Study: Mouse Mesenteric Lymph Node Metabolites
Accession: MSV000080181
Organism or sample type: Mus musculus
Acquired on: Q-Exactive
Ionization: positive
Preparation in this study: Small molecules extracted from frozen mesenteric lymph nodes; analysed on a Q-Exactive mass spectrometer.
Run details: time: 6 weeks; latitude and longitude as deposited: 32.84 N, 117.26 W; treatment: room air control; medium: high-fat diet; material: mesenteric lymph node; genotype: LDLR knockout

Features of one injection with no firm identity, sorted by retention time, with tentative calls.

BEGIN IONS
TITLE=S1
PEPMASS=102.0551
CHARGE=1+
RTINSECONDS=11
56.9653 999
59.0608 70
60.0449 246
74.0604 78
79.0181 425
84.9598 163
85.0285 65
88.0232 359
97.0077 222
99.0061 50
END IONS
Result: Tentative composition C4H8NO2+. Some main peaks are unassigned, so the spectrum may be mixed.

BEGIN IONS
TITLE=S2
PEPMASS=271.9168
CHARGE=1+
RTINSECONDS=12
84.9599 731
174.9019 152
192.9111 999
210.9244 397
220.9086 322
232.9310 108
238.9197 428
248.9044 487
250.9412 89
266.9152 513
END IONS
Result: Reads as inorganic or metal-containing ion. Confidence 0.80.

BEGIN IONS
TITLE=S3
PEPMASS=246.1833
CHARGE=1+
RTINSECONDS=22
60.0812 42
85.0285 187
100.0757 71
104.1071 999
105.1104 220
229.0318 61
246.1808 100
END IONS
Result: By mass alone: 104.1071 C5H14NO+, 85.0285 C4H5O2+. Commonly read as 104.1071 (choline), 85.0285 (the acylcarnitine marker), though other structures fit.

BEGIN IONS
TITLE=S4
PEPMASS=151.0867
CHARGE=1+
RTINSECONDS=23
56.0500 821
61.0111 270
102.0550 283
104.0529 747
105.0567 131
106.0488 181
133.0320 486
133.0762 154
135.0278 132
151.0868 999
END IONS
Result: C8H11N2O+; most likely C8H10N2O as [M+H]+. No structure assigned. Some main peaks are unassigned, so the spectrum may be mixed.

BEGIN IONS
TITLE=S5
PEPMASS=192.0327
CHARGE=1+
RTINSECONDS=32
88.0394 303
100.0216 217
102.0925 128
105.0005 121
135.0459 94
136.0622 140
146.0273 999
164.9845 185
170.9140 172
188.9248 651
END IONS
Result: C6H10NO4S+; most likely C6H9NO4S as [M+H]+. No structure assigned. Confidence 0.83.
Annotated peaks: m/z 88.0394 C3H6NO2+; m/z 100.0216 C4H6NS+ loss of C2H4O4; m/z 105.0005 C3H5O2S+ loss of C3H5NO2; m/z 146.0273 C5H8NO2S+ loss of CH2O2
Ranked candidates for C6H9NO4S [M+H]+: 0.47 2-(carboxymethyl)-1,3-thiazolidine-4-carboxylic acid, O=C(O)CC1NC(C(=O)O)CS1; 0.07 thiomorpholine-3,5-dicarboxylic acid, O=C(O)C1CSCC(C(=O)O)N1; 0.06 2-methyl-1,3-thiazolidine-2,4-dicarboxylic acid, CC1(C(=O)O)NC(C(=O)O)CS1; 0.05 2-(2-hydroxyacetyl)-1,3-thiazolidine-4-carboxylic acid, O=C(O)C1CSC(C(=O)CO)N1; 0.35 something else

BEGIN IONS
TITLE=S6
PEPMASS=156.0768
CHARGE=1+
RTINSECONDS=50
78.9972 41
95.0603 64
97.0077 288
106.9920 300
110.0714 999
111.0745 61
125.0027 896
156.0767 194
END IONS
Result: C6H9N3O2, seen as [M+H]+; assigned to histidine, NC(Cc1c[nH]cn1)C(=O)O. Some main peaks are unassigned, so the spectrum may be mixed.

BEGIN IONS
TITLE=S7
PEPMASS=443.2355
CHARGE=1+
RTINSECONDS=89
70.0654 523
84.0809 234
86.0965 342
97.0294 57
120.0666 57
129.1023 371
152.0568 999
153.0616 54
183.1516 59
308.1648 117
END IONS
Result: By mass alone: 120.0666 C4H10NO3+, 97.0294 C5H5O2+, 86.0965 C5H12N+, 84.0809 C5H10N+, 70.0654 C4H8N+. Commonly read as 86.0965 (leucine or isoleucine immonium), 84.0809 (lysine or pipecolate immonium), 70.0654 (proline immonium), though other structures fit.

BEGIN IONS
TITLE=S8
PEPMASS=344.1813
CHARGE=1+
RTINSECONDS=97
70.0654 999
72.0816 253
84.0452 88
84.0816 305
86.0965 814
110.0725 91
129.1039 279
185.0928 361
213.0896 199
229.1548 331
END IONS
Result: Tentatively Asp-Pro-Ile, CCC(C)C(NC(=O)C1CCCN1C(=O)C(N)CC(=O)O)C(=O)O or a related isomer (C15H25N3O6, [M+H]+). Confidence 0.52.
Annotated peaks: m/z 70.0654 C4H8N+; m/z 72.0816 C4H10N+; m/z 84.0452 C4H6NO+; m/z 84.0816 C5H10N+; m/z 86.0965 C5H12N+; m/z 185.0928 C8H13N2O3+; m/z 213.0896 C12H11N3O+•; m/z 229.1548 C11H21N2O3+
Ranked candidates for C15H25N3O6 [M+H]+: 0.24 Asp-Pro-Ile, CCC(C)C(NC(=O)C1CCCN1C(=O)C(N)CC(=O)O)C(=O)O; 0.16 Asp-Pro-Leu, CC(C)CC(NC(=O)C1CCCN1C(=O)C(N)CC(=O)O)C(=O)O; 0.60 something else
